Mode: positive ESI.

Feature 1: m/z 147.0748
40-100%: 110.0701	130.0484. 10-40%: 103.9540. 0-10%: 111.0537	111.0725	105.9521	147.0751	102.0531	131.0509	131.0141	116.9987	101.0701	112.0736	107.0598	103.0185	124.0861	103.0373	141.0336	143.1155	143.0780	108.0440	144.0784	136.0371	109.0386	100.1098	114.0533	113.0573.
Best ion formula, uncertain: C5H11N2O3+. This ion alone may not settle the call. Much of the strong signal is not assigned to this ion. Retention time: 542 s. Energy setting: 9.3.

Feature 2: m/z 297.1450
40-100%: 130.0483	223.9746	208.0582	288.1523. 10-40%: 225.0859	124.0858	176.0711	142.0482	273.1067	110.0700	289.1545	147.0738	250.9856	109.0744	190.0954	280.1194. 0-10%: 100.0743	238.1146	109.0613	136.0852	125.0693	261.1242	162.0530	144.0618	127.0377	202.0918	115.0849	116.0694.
Precursor loses NH3 to 280.1194. By mass alone: 136.0852 C7H10N3+, 124.0858 C6H10N3+, 116.0694 C5H10NO2+, 115.0849 C5H11N2O+, 110.0700 C5H8N3+, 109.0744 C6H9N2+. Retention time: 543 s. Energy setting: 21.

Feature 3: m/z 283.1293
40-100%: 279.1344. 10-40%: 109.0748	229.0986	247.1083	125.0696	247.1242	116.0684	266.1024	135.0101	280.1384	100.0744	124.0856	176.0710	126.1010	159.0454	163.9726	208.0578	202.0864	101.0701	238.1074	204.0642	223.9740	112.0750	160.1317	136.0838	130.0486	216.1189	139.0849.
Best ion formula, uncertain: C10H23N2O5S+. A better scan would help confirm this. Retention time: 543 s. Energy setting: 20.

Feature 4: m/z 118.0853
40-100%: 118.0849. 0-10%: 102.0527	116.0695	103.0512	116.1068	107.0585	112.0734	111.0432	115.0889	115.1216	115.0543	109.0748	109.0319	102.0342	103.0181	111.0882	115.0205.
Ion formula C5H12NO2+; adduct and structure open. A better scan would help confirm this. Retention time: 545 s. Energy setting: 7.

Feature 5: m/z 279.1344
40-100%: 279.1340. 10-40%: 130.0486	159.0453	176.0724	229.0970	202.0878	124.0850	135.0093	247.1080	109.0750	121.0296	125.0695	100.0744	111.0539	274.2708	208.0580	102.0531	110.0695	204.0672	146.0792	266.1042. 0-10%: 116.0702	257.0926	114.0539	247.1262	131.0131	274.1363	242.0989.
Precursor loses CH4O to 247.1080. By mass alone: 146.0792 C6H12NO3+, 130.0486 C5H8NO3+, 124.0850 C6H10N3+, 116.0702 C5H10NO2+, 114.0539 C5H8NO2+, 111.0539 C5H7N2O+, 110.0695 C5H8N3+, 109.0750 C6H9N2+. Often a marker: 110.0695 (histidine immonium); isomers are possible. Retention time: 546 s. Energy setting: 20.

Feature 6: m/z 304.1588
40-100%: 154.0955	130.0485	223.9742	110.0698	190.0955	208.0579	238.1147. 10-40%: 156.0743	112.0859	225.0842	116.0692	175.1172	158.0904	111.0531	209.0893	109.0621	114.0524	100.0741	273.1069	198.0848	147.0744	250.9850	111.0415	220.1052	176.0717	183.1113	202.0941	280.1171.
Precursor loses C5H7NO3 to 175.1172. By mass alone: 158.0904 C6H12N3O2+, 154.0955 C7H12N3O+, 147.0744 C5H11N2O3+, 112.0859 C5H10N3+, 110.0698 C5H8N3+. Often a marker: 110.0698 (histidine immonium); isomers are possible. Retention time: 549 s. Energy setting: 22.

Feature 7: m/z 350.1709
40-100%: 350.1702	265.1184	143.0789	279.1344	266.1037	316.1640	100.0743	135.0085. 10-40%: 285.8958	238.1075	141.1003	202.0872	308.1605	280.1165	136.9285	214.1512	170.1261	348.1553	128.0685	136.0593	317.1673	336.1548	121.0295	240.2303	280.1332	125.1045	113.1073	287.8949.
Precursor loses C2H2O to 308.1605. By mass alone: 113.1073 C6H13N2+. Retention time: 550 s. Energy setting: 26.

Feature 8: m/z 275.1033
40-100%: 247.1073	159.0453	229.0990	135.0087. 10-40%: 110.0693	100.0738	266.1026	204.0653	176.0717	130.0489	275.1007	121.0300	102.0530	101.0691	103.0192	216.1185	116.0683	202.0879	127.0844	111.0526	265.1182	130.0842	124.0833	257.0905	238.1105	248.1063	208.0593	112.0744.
Precursor loses CO to 247.1073, CH2O2 to 229.0990. By mass alone: 130.0489 C5H8NO3+. Retention time: 550 s. Energy setting: 20.

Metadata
Source: Homo sapiens
Mass spectrometer: Agilent 6550 QTOF
Method: HILIC positive mode
Clinical group: unexplained infertility
Material: follicular fluid
Run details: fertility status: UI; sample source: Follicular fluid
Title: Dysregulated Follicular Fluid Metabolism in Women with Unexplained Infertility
